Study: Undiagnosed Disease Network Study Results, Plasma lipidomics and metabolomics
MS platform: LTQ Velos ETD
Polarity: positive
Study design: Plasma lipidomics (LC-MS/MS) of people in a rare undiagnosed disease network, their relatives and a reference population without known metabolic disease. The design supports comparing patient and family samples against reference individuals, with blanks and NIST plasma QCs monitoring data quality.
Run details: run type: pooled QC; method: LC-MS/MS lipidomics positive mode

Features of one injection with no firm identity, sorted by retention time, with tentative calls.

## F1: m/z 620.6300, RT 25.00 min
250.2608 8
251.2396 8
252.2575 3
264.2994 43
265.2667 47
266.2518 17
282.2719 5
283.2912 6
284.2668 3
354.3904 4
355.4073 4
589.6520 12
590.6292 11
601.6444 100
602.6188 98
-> Likely inorganic or metal-containing ion. This scan alone may not settle the call.

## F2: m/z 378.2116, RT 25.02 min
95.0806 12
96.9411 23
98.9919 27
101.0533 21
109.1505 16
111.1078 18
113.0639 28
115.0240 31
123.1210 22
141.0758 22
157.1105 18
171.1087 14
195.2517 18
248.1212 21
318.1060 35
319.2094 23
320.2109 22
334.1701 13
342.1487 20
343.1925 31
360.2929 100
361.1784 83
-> Ion formula probably C17H32NO8+. This scan alone may not settle the call.

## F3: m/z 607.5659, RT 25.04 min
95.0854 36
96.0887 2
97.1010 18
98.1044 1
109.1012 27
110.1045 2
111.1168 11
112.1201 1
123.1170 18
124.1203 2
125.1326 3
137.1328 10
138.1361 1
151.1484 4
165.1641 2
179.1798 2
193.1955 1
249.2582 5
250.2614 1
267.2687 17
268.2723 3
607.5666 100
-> The ion is C39H75O4+. Likely class: Glycerolipids.
Fragment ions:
  95.0854 = C7H11+
  97.1010 = C7H13+
  109.1012 = C8H13+
  111.1168 = C8H15+
  123.1170 = C9H15+
  125.1326 = C9H17+
  137.1328 = C10H17+
  151.1484 = C11H19+
  165.1641 = C12H21+
  179.1798 = C13H23+
  249.2582 = C18H33+
  267.2687 = C18H35O+
  607.5666 = C39H75O4+ precursor

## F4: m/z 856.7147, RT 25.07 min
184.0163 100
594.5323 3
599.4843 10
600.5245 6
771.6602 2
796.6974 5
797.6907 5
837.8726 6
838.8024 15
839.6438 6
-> C50H99NO7P+; most likely C50H98NO7P as [M+H]+. No structure assigned. This scan alone may not settle the call.
Fragment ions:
  184.0163 = C7H7NO3P+
  796.6974 = C48H95NO5P+ (C2H4O2 lost)

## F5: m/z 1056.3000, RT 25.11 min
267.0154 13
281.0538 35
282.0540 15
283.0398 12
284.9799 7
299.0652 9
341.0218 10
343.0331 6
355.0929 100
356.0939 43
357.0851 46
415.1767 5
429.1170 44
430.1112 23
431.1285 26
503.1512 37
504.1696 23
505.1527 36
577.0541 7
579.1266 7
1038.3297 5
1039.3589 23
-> Likely siloxane background ion. This scan alone may not settle the call.

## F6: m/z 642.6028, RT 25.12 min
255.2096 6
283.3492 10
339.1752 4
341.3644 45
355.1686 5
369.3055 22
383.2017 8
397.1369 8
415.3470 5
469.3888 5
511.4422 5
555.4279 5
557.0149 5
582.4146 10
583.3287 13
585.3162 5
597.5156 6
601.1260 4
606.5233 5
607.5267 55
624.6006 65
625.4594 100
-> Ion formula probably C39H80NO5+.

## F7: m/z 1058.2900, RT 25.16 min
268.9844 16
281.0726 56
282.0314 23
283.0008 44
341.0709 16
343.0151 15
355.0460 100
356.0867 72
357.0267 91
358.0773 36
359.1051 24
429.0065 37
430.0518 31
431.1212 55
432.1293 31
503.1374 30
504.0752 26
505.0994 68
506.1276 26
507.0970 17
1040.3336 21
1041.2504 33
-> Likely siloxane background ion. This scan alone may not settle the call.

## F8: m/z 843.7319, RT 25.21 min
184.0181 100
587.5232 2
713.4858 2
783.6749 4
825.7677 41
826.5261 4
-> The ion is C49H100N2O6P+. This scan alone may not settle the call.

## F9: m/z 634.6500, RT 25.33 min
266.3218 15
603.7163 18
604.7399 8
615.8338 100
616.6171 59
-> Ion formula probably C42H84NO2+. This scan alone may not settle the call. Much of the strong signal is not assigned to this ion.

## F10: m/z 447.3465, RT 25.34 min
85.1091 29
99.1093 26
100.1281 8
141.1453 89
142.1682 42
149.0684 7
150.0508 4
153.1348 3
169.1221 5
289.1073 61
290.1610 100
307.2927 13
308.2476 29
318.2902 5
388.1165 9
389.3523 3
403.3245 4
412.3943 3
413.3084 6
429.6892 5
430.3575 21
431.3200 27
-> Ion formula probably C28H47O4+. Much of the strong signal is not assigned to this ion.

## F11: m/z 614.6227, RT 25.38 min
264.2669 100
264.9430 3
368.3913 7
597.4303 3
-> Ion formula probably C42H80NO+. This scan alone may not settle the call.

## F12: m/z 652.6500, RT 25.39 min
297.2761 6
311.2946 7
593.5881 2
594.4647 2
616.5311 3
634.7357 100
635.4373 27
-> Ion formula probably C42H84NO3+. The selected precursor is its M+2 isotope peak.

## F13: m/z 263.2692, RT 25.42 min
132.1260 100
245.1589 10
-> Ion formula probably C14H35N2O2+. This scan alone may not settle the call.

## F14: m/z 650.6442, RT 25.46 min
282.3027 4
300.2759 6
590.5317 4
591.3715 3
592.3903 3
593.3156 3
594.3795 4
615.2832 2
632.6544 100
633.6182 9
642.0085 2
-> The ion is C42H84NO3+. This scan alone may not settle the call. Much of the strong signal is not assigned to this ion.

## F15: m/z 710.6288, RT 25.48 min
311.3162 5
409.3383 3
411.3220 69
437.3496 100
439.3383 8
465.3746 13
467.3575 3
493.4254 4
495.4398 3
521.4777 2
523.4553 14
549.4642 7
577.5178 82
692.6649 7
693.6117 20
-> The ion is C43H84NO6+. This scan alone may not settle the call.
Fragment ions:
  437.3496 = C26H47NO4+•
  577.5178 = C37H69O4+ (C6H15NO2 lost)
